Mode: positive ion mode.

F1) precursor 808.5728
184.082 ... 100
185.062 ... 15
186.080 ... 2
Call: Tentative composition C46H81NO8P+. The selected precursor is its M+2 isotope peak. Eluted at 1100 s.

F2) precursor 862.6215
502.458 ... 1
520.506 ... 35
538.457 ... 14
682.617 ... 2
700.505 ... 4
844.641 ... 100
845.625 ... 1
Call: Ion formula C46H88NO13+; adduct and structure open. A better scan would help confirm this. Much of the strong signal is not assigned to this ion. Eluted at 1102 s.

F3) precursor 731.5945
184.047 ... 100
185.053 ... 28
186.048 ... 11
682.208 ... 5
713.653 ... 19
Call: Tentative composition C41H82N2O6P+. The selected precursor is its M+2 isotope peak. Eluted at 1119 s.

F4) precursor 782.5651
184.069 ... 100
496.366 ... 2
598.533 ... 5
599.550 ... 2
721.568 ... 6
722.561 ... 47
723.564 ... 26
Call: Tentative composition C44H81NO8P+. Eluted at 1137 s.

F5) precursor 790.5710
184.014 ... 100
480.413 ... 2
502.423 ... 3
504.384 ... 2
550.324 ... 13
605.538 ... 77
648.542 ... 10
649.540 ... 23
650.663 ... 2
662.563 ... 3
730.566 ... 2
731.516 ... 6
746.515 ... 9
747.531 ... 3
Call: Tentative composition C46H81NO7P+. A better scan would help confirm this. Eluted at 1162 s.

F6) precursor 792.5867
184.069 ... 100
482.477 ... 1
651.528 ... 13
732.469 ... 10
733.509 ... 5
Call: Ion formula C46H83NO7P+; adduct and structure open. Much of the strong signal is not assigned to this ion. Eluted at 1172 s.

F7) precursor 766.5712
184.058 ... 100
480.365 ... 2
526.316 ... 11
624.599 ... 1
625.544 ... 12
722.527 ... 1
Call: Tentative composition C44H81NO7P+. A better scan would help confirm this. Eluted at 1180 s.

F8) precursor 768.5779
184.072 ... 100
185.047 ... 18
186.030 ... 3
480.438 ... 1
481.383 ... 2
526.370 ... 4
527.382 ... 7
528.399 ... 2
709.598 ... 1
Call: Tentative composition C44H81NO7P+. The selected precursor is its M+2 isotope peak. Eluted at 1182 s.

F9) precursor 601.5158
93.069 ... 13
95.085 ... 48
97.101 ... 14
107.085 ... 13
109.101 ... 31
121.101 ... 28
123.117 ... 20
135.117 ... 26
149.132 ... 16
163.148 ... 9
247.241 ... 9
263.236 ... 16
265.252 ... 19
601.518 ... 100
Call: C39H69O4+; most likely C39H70O5 as [M+H-H2O]+. No structure assigned. Eluted at 1182 s.
Annotated peaks: 93.069 = C7H9+; 95.085 = C7H11+; 97.101 = C7H13+; 107.085 = C8H11+; 109.101 = C8H13+; 121.101 = C9H13+; 123.117 = C9H15+; 135.117 = C10H15+; 149.132 = C11H17+; 163.148 = C12H19+; 247.241 = C18H31+; 263.236 = C18H31O+; 265.252 = C18H33O+; 601.518 = precursor

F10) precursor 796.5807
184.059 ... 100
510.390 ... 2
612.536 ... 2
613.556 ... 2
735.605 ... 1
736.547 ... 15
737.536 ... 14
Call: Tentative composition C45H83NO8P+. Eluted at 1184 s.
Annotated peaks: 184.059 = C8H10NO4+; 737.536 = C42H76NO7P+•

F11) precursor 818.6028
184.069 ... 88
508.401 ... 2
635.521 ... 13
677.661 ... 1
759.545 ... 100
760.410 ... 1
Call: Tentative composition C48H85NO7P+. Eluted at 1187 s.

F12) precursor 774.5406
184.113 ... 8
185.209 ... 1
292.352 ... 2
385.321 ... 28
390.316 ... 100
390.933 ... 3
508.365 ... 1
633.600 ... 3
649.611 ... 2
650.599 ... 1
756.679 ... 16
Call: Ion formula C45H77NO7P+; adduct and structure open. A better scan would help confirm this. Eluted at 1193 s.

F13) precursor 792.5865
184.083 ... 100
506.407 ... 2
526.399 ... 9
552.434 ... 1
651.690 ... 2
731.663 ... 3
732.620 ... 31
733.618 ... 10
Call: Tentative composition C46H83NO7P+. A better scan would help confirm this. Eluted at 1197 s.

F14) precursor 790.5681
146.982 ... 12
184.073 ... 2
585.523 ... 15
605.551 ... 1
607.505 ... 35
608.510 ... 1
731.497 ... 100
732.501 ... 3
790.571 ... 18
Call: C44H82NNaO7P+; most likely C44H82NO7P as [M+Na]+. No structure assigned. Eluted at 1202 s.
Annotated peaks: 146.982 = C2H5NaO4P+; 585.523 = C39H69O3+; 731.497 = C41H73NaO7P+; 790.571 = precursor

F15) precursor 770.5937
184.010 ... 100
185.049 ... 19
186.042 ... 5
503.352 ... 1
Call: Tentative composition C44H83NO7P+. The selected precursor is its M+2 isotope peak. Eluted at 1208 s.

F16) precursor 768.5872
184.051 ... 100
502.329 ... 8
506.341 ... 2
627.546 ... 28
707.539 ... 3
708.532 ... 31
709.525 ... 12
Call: A weak lead: PC 36:2, C44H84NO8P, [M+H-H2O]+. Eluted at 1216 s.
Annotated peaks: 502.329 = C26H49NO6P+; 627.546 = C38H76O4P+; 708.532 = C41H75NO6P+

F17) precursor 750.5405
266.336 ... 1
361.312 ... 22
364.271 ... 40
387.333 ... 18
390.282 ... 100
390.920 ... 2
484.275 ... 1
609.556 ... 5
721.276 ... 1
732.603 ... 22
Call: Tentative composition C43H77NO7P+. Eluted at 1221 s.

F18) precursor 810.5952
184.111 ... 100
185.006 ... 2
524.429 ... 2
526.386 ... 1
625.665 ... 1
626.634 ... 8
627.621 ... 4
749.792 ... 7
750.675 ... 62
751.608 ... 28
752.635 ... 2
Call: Probably PC 38:4, C46H84NO8P, as [M+H]+. A better scan would help confirm this. Eluted at 1237 s.
Annotated peaks: 184.111 = C13H14N+

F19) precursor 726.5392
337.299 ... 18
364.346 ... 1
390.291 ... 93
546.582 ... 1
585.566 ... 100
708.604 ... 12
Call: Tentative composition C41H77NO7P+. A better scan would help confirm this. Eluted at 1238 s.

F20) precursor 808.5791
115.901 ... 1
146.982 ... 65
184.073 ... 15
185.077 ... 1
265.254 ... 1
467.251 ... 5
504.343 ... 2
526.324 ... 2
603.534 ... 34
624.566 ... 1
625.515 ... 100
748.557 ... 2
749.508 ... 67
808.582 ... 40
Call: Tentative composition C44H84NNaO8P+. Eluted at 1244 s.
Annotated peaks: 146.982 = C2H5NaO4P+; 467.251 = C23H41NaO6P+; 603.534 = C39H71O4+; 749.508 = C41H75NaO8P+; 808.582 = precursor

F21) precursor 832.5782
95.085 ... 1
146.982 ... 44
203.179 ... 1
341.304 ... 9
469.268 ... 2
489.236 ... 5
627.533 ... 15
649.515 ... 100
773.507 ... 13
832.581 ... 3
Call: A weak lead: PC 38:4, C46H84NO8P, [M+Na]+. Eluted at 1247 s.
Annotated peaks: 146.982 = C2H5NaO4P+; 341.304 = C21H41O3+; 489.236 = C25H39NaO6P+; 627.533 = C41H71O4+; 773.507 = C43H75NaO8P+; 832.581 = precursor

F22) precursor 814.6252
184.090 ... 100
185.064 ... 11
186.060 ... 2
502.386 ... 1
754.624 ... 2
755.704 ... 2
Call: Tentative composition C46H89NO8P+. A better scan would help confirm this. Eluted at 1269 s.

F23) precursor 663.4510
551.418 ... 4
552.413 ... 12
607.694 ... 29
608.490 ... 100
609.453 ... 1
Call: Ion formula C42H64O4P+; adduct and structure open. A better scan would help confirm this. Much of the strong signal is not assigned to this ion. Eluted at 1272 s.

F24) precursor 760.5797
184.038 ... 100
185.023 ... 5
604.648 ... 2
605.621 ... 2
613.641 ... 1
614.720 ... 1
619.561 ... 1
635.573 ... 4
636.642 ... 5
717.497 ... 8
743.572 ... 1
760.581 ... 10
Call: Tentative composition C42H83NO8P+. Eluted at 1277 s.
Annotated peaks: 184.038 = C11H6NO2+; 635.573 = C37H80O5P+; 760.581 = precursor

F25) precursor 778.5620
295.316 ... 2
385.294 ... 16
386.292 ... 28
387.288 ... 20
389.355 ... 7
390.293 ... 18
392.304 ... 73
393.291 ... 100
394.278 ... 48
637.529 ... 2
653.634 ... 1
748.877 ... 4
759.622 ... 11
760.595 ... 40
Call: Tentative composition C45H79NO7P+. The selected precursor is its M+2 isotope peak. Eluted at 1294 s.

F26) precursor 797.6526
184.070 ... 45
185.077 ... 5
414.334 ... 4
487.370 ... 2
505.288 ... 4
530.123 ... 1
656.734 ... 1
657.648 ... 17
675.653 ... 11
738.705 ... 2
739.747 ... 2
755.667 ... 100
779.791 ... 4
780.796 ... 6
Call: Tentative composition C46H90N2O6P+. A better scan would help confirm this. Much of the strong signal is not assigned to this ion. Eluted at 1296 s.

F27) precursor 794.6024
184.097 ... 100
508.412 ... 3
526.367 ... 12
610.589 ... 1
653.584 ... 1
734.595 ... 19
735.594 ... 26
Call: Ion formula C46H85NO7P+; adduct and structure open. A better scan would help confirm this. Eluted at 1298 s.

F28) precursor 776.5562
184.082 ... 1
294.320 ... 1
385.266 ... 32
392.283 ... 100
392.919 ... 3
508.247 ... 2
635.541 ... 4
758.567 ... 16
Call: Tentative composition C45H79NO7P+. Likely class: Glycerophospholipids. Eluted at 1300 s.

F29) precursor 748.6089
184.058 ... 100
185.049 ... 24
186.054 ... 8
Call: Tentative composition C42H85NO7P+. The selected precursor is its M+2 isotope peak. Eluted at 1303 s.

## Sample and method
Source: Homo sapiens
MS platform: LTQ Velos ETD
Method: LC-MS/MS lipidomics positive mode
Clinical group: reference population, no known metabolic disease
Material: blood plasma
Title: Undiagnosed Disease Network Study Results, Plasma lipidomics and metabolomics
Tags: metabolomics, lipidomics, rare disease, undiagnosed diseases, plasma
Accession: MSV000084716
